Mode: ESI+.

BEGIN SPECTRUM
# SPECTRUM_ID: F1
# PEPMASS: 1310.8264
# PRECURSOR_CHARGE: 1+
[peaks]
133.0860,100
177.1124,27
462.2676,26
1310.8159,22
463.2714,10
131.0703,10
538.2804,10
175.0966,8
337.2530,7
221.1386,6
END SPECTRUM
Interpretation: Low-mass fragments fit 133.0860 C6H13O3+, 131.0703 C6H11O3+. Often a marker: 133.0860 (polyethylene glycol unit); isomers are possible. Formula: undetermined. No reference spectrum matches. tR 387 s.

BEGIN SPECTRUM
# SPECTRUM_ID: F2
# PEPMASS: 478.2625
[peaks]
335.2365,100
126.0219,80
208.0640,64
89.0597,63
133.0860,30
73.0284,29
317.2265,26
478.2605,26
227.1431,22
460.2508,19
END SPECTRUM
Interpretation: Ion C26H40NO5S+, likely [M+H-2H2O]+ of C26H43NO7S; structure open. Likely class: Steroids and steroid derivatives. tR 384 s.
Structure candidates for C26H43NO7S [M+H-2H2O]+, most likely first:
0.12 7-oxo-taurodeoxycholate, CC(CCC(=O)NCCS(=O)(=O)O)C1CCC2C3C(=O)CC4CC(O)CCC4(C)C3CC(O)C12C
0.88 not listed
Peaks:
73.0284: C3H5O2+
126.0219: C2H8NO3S+
208.0640: C7H14NO4S+
227.1431: C16H19O+
317.2265: C24H29+ (C2H11NO5S lost)
335.2365: C24H31O+ (C2H9NO4S lost)
460.2508: C26H38NO4S+ (H2O lost)
478.2605: precursor

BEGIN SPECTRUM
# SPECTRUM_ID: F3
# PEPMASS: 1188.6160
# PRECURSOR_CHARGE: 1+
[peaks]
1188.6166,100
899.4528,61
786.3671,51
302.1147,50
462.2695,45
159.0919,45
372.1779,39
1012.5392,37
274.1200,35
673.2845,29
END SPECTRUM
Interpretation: Low-mass fragments fit 159.0919 C10H11N2+. Often a marker: 159.0919 (tryptophan immonium); isomers are possible. Formula: undetermined. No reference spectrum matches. tR 384 s.

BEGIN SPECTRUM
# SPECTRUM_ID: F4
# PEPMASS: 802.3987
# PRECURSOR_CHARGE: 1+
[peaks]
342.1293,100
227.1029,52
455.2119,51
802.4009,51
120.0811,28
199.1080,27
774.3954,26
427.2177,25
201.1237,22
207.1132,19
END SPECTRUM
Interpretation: Low-mass fragments fit 120.0811 C8H10N+. Often a marker: 120.0811 (phenylalanine immonium); isomers are possible. Formula: undetermined. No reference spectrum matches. tR 382 s.

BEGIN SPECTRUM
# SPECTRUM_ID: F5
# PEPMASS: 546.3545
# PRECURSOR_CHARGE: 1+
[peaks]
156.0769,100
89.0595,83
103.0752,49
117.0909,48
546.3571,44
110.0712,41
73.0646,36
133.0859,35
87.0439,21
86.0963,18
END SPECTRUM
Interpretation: Likely His-CA, CC(CCC(=O)NC(Cc1cnc[nH]1)C(=O)O)C1CCC2C3C(O)CC4CC(O)CCC4(C)C3CC(O)C12C or a close isomer (C30H47N3O6, [M+H]+). tR 382 s.
Peaks:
73.0646: C4H9O+
86.0963: C5H12N+
87.0439: C4H7O2+
103.0752: C5H11O2+
110.0712: C5H8N3+
117.0909: C6H13O2+
156.0769: C6H10N3O2+
546.3571: precursor

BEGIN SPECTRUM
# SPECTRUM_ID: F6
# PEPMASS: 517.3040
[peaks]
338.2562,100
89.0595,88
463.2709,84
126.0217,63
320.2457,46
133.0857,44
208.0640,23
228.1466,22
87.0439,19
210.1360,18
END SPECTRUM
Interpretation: Precursor loses 3 H2O to 463.2709. Low-mass fragments fit 133.0857 C6H13O3+, 89.0595 C4H9O2+, 87.0439 C4H7O2+. Often a marker: 133.0857 (polyethylene glycol unit), 89.0595 (polyethylene glycol unit); isomers are possible. Candidate ion formulas, none certain: C25H46N2O7P+, score 0.11. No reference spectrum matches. tR 384 s.

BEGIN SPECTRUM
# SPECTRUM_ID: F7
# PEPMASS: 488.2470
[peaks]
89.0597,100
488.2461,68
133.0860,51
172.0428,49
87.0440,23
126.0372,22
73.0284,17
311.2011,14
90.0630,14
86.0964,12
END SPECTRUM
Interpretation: Low-mass fragments fit 133.0860 C6H13O3+, 89.0597 C4H9O2+, 87.0440 C4H7O2+, 86.0964 C5H12N+, 73.0284 C3H5O2+. Often a marker: 133.0860 (polyethylene glycol unit), 89.0597 (polyethylene glycol unit); isomers are possible. Formula: undetermined. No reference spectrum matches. tR 382 s.

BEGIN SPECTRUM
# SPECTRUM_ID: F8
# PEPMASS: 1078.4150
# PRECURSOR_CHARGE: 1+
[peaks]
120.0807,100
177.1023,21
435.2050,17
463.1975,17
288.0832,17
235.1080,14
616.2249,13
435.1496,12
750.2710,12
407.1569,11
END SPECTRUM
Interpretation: Low-mass fragments fit 120.0807 C8H10N+. Often a marker: 120.0807 (phenylalanine immonium); isomers are possible. Formula: undetermined. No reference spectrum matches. tR 379 s.

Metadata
Source: Burkholderia
Instrument: Orbitrap ID-X
Study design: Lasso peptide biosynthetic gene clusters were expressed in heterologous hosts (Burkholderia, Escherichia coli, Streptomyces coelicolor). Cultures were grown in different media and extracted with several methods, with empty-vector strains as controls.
Medium: 2S4G
Method: Orbitrap ID-X LC-MS/MS
Extract: XAD resin
Study: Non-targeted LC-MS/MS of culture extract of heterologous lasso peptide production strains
